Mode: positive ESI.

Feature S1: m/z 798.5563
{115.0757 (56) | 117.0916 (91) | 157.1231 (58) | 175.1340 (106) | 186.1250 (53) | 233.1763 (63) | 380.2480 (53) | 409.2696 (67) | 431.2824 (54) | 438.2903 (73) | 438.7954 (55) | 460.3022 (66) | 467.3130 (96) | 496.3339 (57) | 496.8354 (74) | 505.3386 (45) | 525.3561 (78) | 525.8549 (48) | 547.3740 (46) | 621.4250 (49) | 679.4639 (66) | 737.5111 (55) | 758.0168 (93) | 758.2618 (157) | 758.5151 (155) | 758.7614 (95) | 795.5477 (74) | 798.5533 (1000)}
By mass alone: 157.1231 C9H17O2+, 117.0916 C6H13O2+, 115.0757 C6H11O2+. Formula: undetermined. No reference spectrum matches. It comes off at 651 s.

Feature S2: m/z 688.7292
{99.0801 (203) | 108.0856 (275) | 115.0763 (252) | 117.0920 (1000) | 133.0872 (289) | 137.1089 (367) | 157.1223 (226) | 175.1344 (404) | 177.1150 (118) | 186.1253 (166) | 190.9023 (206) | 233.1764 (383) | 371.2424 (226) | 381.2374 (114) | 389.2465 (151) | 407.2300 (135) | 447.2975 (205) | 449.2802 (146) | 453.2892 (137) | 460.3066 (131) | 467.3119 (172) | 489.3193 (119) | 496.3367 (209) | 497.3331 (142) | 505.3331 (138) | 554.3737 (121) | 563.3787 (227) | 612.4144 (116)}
By mass alone: 115.0763 C6H11O2+. Formula: undetermined. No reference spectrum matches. It comes off at 652 s.

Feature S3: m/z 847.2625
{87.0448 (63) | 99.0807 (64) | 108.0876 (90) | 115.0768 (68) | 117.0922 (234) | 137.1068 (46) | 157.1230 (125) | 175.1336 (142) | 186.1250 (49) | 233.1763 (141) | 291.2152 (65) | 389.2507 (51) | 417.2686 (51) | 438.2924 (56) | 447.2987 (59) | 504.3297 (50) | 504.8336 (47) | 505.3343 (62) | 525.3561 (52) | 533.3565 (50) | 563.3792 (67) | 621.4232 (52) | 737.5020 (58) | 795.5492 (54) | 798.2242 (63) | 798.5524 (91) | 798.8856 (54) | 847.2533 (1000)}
By mass alone: 157.1230 C9H17O2+, 137.1068 C8H13N2+, 87.0448 C4H7O2+. Formula: undetermined. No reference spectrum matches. It comes off at 652 s.

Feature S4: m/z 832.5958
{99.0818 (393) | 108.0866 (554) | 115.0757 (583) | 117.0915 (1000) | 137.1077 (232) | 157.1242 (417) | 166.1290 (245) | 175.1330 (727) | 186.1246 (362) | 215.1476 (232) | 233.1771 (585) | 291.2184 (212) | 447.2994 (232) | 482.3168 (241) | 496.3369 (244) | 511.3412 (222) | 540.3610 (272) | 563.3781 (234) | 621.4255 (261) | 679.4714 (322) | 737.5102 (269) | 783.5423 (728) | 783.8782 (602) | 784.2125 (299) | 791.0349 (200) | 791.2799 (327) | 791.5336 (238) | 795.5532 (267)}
By mass alone: 137.1077 C8H13N2+, 117.0915 C6H13O2+, 115.0757 C6H11O2+. Formula: undetermined. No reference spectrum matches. It comes off at 656 s.

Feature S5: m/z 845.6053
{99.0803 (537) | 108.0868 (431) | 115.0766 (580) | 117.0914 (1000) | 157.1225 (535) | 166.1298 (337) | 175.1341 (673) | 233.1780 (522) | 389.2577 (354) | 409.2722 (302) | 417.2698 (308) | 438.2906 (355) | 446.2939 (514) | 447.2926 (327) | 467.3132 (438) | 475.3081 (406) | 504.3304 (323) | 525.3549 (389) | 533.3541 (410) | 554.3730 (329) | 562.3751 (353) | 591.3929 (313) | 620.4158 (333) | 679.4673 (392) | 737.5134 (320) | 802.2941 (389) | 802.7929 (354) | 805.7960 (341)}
By mass alone: 157.1225 C9H17O2+, 117.0914 C6H13O2+. Formula: undetermined. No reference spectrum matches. It comes off at 657 s.

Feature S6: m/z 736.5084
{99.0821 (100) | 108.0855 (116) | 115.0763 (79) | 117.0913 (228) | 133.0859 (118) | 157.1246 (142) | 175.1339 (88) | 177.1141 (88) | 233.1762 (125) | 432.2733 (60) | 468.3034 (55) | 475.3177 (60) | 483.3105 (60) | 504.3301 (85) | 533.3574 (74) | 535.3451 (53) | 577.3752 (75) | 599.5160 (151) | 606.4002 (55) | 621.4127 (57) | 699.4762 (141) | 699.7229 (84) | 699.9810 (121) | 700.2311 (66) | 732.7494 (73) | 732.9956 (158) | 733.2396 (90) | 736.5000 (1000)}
By mass alone: 117.0913 C6H13O2+, 115.0763 C6H11O2+. Formula: undetermined. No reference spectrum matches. It comes off at 663 s.

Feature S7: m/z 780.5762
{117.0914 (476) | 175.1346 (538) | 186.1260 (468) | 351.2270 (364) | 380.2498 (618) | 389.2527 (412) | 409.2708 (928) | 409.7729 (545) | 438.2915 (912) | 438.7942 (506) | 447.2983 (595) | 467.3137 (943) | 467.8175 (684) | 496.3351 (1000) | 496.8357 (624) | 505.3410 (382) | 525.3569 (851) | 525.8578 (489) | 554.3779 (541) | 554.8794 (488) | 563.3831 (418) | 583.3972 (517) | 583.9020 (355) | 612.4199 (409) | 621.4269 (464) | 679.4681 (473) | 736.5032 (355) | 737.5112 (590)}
By mass alone: 117.0914 C6H13O2+. Formula: undetermined. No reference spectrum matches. It comes off at 664 s.

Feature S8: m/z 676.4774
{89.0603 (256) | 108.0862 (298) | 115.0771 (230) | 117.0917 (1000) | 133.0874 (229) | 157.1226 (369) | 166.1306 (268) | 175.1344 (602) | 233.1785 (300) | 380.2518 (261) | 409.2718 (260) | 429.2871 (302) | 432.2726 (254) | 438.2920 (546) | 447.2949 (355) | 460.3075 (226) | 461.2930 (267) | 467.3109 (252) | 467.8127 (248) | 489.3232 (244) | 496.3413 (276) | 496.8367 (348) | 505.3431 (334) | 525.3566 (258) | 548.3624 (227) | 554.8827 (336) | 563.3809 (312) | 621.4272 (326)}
By mass alone: 157.1226 C9H17O2+, 117.0917 C6H13O2+, 89.0603 C4H9O2+. Formula: undetermined. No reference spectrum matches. It comes off at 669 s.

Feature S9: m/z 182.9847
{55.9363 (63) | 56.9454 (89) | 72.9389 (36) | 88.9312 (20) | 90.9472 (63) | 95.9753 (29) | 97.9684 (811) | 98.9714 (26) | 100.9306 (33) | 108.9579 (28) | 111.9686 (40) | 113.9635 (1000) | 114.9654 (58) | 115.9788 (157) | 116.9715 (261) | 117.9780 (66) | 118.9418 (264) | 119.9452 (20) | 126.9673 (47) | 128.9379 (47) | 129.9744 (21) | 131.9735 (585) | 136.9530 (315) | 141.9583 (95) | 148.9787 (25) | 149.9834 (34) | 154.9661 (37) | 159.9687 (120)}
Reads as inorganic or metal-containing ion. (p = 0.80). It comes off at 802 s.

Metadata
Source given for the study: food metagenome
Acquired on: maXis
Study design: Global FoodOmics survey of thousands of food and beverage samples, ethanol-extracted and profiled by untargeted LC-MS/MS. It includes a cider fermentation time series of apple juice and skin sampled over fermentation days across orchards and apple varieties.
Extract: ethanol-water
Method: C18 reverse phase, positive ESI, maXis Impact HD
Material: food
Data set: GFOP - Food - Plate1-26;28
